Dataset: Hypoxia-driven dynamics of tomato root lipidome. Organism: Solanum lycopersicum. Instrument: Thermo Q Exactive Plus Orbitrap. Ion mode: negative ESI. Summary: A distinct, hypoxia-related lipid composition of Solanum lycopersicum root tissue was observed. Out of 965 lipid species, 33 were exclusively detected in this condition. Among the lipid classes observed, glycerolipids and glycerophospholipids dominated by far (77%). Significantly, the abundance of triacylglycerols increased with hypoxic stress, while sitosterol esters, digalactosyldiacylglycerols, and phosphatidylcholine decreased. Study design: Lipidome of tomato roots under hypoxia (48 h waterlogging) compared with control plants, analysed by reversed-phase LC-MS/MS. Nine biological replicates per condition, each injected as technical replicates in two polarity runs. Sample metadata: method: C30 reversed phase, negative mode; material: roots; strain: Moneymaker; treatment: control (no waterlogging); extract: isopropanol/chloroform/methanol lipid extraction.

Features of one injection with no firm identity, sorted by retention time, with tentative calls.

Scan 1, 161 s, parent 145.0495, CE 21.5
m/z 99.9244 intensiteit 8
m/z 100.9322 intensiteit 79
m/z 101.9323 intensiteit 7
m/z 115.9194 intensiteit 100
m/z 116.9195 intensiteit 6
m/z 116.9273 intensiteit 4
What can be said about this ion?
Likely inorganic or metal-containing ion. The spectrum may be mixed.

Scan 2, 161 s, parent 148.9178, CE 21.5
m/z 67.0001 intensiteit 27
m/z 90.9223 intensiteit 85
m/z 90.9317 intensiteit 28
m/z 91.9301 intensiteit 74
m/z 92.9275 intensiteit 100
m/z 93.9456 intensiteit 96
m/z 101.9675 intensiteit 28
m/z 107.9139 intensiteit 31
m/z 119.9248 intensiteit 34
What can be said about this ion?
Likely inorganic or metal-containing ion.

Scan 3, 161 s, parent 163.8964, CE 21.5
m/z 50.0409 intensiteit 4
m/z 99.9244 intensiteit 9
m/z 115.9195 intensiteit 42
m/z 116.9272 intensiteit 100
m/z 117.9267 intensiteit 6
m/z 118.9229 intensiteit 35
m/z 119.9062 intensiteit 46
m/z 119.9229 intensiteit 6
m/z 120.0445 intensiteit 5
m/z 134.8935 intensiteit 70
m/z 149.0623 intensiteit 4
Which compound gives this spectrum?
Likely inorganic or metal-containing ion.

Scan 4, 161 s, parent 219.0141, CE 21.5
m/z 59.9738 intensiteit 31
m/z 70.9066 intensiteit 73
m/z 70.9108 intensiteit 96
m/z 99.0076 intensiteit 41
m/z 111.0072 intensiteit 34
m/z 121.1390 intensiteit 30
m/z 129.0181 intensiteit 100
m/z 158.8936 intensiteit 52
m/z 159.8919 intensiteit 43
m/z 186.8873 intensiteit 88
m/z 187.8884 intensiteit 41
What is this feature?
Likely inorganic or metal-containing ion.

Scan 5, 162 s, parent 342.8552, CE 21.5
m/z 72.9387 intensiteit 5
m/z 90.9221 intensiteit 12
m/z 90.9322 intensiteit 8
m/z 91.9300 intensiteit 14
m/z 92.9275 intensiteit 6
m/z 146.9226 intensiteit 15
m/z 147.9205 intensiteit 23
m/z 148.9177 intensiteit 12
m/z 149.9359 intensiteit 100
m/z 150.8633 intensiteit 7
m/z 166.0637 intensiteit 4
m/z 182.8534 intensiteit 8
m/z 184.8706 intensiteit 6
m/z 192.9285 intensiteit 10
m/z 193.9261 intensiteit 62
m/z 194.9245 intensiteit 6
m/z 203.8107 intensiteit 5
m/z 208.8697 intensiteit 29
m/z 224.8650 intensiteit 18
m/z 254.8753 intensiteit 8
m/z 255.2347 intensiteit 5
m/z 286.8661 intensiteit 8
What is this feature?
Likely inorganic or metal-containing ion.

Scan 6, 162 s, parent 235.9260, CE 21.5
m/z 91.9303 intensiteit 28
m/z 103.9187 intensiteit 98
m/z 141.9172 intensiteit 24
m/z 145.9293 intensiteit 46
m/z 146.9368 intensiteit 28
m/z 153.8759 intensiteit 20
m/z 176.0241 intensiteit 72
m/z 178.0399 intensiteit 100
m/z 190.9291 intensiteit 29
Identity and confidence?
Likely inorganic or metal-containing ion.

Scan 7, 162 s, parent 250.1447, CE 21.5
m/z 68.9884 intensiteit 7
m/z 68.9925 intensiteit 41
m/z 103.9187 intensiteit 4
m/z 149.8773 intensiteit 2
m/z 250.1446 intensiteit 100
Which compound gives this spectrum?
Likely inorganic or metal-containing ion. A better scan would help confirm this.

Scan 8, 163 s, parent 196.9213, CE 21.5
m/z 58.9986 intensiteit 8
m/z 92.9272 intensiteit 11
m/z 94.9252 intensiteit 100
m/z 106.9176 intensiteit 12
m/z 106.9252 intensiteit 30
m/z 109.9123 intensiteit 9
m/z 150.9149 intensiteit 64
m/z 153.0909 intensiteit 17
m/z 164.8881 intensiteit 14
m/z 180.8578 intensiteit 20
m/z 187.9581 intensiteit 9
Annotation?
Likely inorganic or metal-containing ion.

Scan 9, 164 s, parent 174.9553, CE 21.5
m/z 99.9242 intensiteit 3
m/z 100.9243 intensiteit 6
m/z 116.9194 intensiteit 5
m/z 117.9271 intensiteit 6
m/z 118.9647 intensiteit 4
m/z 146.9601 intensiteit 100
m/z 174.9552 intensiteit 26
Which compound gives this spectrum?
Likely inorganic or metal-containing ion.

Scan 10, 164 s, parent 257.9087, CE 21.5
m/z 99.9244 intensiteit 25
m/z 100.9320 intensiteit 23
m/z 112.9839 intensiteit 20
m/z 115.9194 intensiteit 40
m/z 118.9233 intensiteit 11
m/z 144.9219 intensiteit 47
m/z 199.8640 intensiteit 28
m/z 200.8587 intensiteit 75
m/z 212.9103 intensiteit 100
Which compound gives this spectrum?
Likely inorganic or metal-containing ion.

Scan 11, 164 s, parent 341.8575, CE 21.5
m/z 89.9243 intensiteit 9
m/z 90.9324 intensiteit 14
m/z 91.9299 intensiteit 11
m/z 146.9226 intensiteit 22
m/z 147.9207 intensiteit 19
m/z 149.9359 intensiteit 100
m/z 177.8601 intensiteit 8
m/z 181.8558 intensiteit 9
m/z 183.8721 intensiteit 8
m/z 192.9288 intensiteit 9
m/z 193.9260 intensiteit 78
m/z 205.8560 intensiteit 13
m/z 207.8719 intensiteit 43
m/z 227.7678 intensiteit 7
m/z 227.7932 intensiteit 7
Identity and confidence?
Likely inorganic or metal-containing ion.

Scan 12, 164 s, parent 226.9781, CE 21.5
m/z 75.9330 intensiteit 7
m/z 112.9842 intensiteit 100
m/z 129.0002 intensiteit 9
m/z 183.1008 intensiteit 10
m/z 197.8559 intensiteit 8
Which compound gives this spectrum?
Likely inorganic or metal-containing ion.

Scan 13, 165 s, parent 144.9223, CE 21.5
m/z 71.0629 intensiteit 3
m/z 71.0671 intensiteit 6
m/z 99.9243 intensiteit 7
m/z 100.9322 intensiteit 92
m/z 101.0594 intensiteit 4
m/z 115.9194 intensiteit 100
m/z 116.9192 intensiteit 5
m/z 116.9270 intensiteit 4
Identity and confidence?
Likely inorganic or metal-containing ion.

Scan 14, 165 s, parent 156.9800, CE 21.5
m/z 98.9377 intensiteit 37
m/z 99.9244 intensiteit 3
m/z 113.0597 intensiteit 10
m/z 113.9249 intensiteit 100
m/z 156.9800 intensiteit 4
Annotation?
Likely inorganic or metal-containing ion.

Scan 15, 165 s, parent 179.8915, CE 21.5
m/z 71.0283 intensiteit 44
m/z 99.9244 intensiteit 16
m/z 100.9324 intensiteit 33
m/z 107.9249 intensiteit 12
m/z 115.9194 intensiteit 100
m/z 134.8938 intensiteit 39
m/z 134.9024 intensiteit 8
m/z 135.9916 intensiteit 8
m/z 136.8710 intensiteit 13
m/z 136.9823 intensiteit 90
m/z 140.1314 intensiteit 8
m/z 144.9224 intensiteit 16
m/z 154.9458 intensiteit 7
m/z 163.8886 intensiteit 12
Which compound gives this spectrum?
Likely inorganic or metal-containing ion.

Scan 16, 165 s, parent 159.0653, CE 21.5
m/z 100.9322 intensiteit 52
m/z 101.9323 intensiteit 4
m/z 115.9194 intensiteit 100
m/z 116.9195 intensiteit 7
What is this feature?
Likely inorganic or metal-containing ion. The spectrum may be mixed.
